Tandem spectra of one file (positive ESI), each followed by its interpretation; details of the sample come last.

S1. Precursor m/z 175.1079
[70.0655,52][C4H8N+]  [72.0811,100][C4H10N+]  [84.0446,9][C4H6NO+ (C3H9NO2 lost)]  [87.0442,10][C4H7O2+ (C3H8N2O lost)]
[90.0551,15][C3H8NO2+ (C4H7NO lost)]  [98.0602,11][C5H8NO+ (C2H7NO2 lost)]  [113.0712,50][C5H9N2O+ (C2H6O2 lost)]  [113.0823,23]
[114.0552,15][C5H8NO2+ (C2H7NO lost)]  [115.0869,29][C5H11N2O+ (C2H4O2 lost)]  [116.0709,26][C5H10NO2+ (C2H5NO lost)]  [118.0865,68][C5H12NO2+ (C2H3NO lost)]
[128.0709,16][C6H10NO2+ (CH5NO lost)]  [129.1026,78][C6H13N2O+ (CH2O2 lost)]  [130.1230,44]  [140.0710,10][C7H10NO2+ (H2O + NH3 lost)]
[158.0814,23][C7H12NO3+ (NH3 lost)]  [159.0766,80][C6H11N2O3+ (CH4 lost)]
Annotation: Likely Gly-Val, CC(C)C(NC(=O)CN)C(=O)O or a close isomer (C7H14N2O3, [M+H]+). (p = 0.84). Observed at 0.4 min.
Possible structures for C7H14N2O3 [M+H]+ (probability): Gly-Val, CC(C)C(NC(=O)CN)C(=O)O (0.84); other (0.16)

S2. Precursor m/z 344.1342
[97.0286,14][C5H5O2+]  [107.0493,12][C7H7O+]  [119.0494,8][C8H7O+]  [123.0443,14][C7H7O2+]
[127.0393,11][C6H7O3+]  [136.0761,31][C8H10NO+]  [144.0659,10][C6H10NO3+]  [147.0444,11][C9H7O2+]
[148.0760,29][C9H10NO+]  [165.0549,37][C9H9O3+]  [182.0816,31][C9H12NO3+]  [194.0818,14][C10H12NO3+]
[260.0920,13][C14H14NO4+ (CH8O4 lost)]  [280.1182,47][C14H18NO5+ (CH2O2 + H2O lost)]  [308.1132,71][C15H18NO6+ (2 H2O lost)]  [309.1166,12]
[326.1238,100][C15H20NO7+ (H2O lost)]  [327.1271,18]
Annotation: Likely N-Fructosyl tyrosine, O=C(O)C(Cc1ccc(O)cc1)NCC1(O)OC(CO)C(O)C1O or a close isomer (C15H21NO8, [M+H]+). (p = 0.82). Observed at 0.3 min.
Possible structures for C15H21NO8 [M+H]+ (probability): N-(1-deoxy-fructopyranos-1-yl)-tyrosine betaine, O=C(O)C(Cc1ccc(O)cc1)NCC1(O)OCC(O)C(O)C1O (0.18); N-Fructosyl tyrosine, O=C(O)C(Cc1ccc(O)cc1)NCC1(O)OC(CO)C(O)C1O (0.17); O=C(O)C(Cc1ccc(O)cc1)NCC(=O)C(O)C(O)C(O)CO (0.03); other (0.62)

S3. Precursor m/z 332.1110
[70.0655,5][C4H8N+]  [72.0811,5][C4H10N+]  [84.0810,7][C5H10N+]  [86.0966,24][C5H12N+]
[89.0421,16]  [116.0709,10][C5H10NO2+]  [129.1026,4]  [130.0866,2][C6H12NO2+]
[132.1023,20][C6H14NO2+]  [149.0602,5][C9H9O2+]  [187.1081,3]  [200.0771,7]
[218.0876,6]  [285.1658,4]  [303.1769,16]  [304.1794,6]
[305.1735,4]  [332.1109,100][C15H19NNaO6+ (precursor)]
Annotation: Tentative composition C15H19NNaO6+. Another ion of the same compound would help confirm this. (p = 0.65). Observed at 0.4 min.

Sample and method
Organism or sample type: Homo sapiens
Instrument: Q Exactive
Study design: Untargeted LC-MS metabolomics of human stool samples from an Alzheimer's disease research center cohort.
Material: stool
Title: U19 Stanford ADRC Samples
Tags: metabolomics, stool samples
